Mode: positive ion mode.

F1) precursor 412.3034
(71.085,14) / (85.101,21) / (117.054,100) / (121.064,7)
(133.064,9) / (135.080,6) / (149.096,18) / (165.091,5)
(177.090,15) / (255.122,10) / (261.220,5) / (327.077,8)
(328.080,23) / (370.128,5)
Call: Ion C23H42NO5+, likely [M+NH4]+ of C23H38O5; structure open. A better scan would help confirm this. Elutes at 20.5 min.
Annotated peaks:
71.085 = C5H11+
85.101 = C6H13+
117.054 = C5H9O3+
121.064 = C8H9O+
133.064 = C9H9O+
135.080 = C9H11O+
149.096 = C10H13O+
165.091 = C10H13O2+
177.090 = C11H13O2+
255.122 = C13H19O5+
261.220 = C18H29O+

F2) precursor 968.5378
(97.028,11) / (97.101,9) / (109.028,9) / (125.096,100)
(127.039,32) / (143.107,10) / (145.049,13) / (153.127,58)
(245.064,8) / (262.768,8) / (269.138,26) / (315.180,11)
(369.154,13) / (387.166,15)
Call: Best ion formula, uncertain: C46H82NO20+. Elutes at 20.4 min.
Annotated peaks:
97.028 = C5H5O2+
97.101 = C7H13+
109.028 = C6H5O2+
125.096 = C8H13O+
127.039 = C6H7O3+
143.107 = C8H15O2+
145.049 = C6H9O4+
153.127 = C10H17O+
245.064 = C10H13O7+
269.138 = C14H21O5+
315.180 = C16H27O6+
369.154 = C18H25O8+
387.166 = C21H25NO6+•

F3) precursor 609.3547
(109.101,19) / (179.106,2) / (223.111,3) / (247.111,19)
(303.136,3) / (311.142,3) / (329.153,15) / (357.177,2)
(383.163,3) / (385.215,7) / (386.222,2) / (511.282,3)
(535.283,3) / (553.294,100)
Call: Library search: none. Ranked ion formulas (unconfirmed): C40H49O5+, score 0.84. The first would be C40H48O5 as [M+H]+. Under C40H49O5+: fragment formulas: 553.294 C36H41O5+, 385.215 C27H29O2+, 329.153 C23H21O2+, 247.111 C18H15O+, 109.101 C8H13+. Neutral losses: C4H8 to 553.294. Elutes at 20.1 min.

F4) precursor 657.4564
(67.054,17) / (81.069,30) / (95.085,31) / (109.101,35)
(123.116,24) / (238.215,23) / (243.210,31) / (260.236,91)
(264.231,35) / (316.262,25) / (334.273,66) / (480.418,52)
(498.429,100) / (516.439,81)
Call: Likely the lipid PE-Cer 33:4;O3 (C35H65N2O7P, [M+H]+). Elutes at 20.5 min.
Annotated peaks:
67.054 = C5H7+
81.069 = C6H9+
95.085 = C7H11+
109.101 = C8H13+
123.116 = C9H15+
238.215 = C15H28NO+
243.210 = C18H27+
260.236 = C18H30N+
264.231 = C17H30NO+
316.262 = C21H34NO+
334.273 = C21H36NO2+
480.418 = C33H54NO+
498.429 = C33H56NO2+
516.439 = C33H58NO3+

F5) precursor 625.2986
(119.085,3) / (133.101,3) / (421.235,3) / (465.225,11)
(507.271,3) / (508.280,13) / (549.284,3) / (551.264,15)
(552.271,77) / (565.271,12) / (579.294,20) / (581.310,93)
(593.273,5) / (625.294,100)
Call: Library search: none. Ranked ion formulas (unconfirmed): C36H41N4O6+, score 0.33. Neutral losses: CO2 to 581.310, CH2O2 to 579.294. Elutes at 19.9 min.

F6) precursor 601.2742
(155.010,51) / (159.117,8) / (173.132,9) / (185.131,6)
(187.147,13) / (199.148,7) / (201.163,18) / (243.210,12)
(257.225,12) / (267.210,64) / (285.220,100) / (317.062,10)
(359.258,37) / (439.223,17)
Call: Best ion formula, uncertain: C29H46O11P+. Elutes at 20.1 min.
Annotated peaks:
155.010 = C3H8O5P+
159.117 = C12H15+
173.132 = C13H17+
185.131 = C14H17+
187.147 = C14H19+
199.148 = C15H19+
201.163 = C15H21+
243.210 = C18H27+
257.225 = C19H29+
267.210 = C20H27+
285.220 = C20H29O+
317.062 = C9H18O10P+
359.258 = C23H35O3+
439.223 = C23H36O6P+

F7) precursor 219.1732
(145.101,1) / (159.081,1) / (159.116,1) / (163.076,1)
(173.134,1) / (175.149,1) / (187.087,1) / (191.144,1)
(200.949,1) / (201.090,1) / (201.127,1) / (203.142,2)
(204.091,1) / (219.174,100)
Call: Composition C15H23O+; not identified further. Elutes at 20.2 min.

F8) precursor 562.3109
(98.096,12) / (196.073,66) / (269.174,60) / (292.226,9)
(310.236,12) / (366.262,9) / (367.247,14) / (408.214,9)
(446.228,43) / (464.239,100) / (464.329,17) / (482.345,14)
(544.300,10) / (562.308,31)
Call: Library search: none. Ranked ion formulas (unconfirmed): C27H49NO9P+, score 0.86; C32H45NNaO6+, score 0.09. The first would be C27H48NO9P as [M+H]+. Under C27H49NO9P+: fragment formulas: 482.345 C27H48NO6+, 464.239 C21H39NO8P+, 446.228 C21H37NO7P+, 408.214 C18H35NO7P+, 367.247 C21H35O5+, 366.262 C21H36NO4+, 310.236 C18H32NO3+, 292.226 C18H30NO2+, 269.174 C15H25O4+, 196.073 C6H15NO4P+, 98.096 C6H12N+. Neutral losses: HPO3 to 482.345. Elutes at 19.8 min.

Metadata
Source given for the study: environmental samples
MS platform: LTQ Orbitrap Elite
Preparation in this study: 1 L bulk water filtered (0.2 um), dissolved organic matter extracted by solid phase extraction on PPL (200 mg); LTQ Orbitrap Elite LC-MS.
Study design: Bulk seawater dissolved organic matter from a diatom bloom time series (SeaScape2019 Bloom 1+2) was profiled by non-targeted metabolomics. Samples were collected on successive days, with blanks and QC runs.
Extract: solid phase extraction, PPL 200 mg
Material: bulk seawater dissolved organic matter
Title: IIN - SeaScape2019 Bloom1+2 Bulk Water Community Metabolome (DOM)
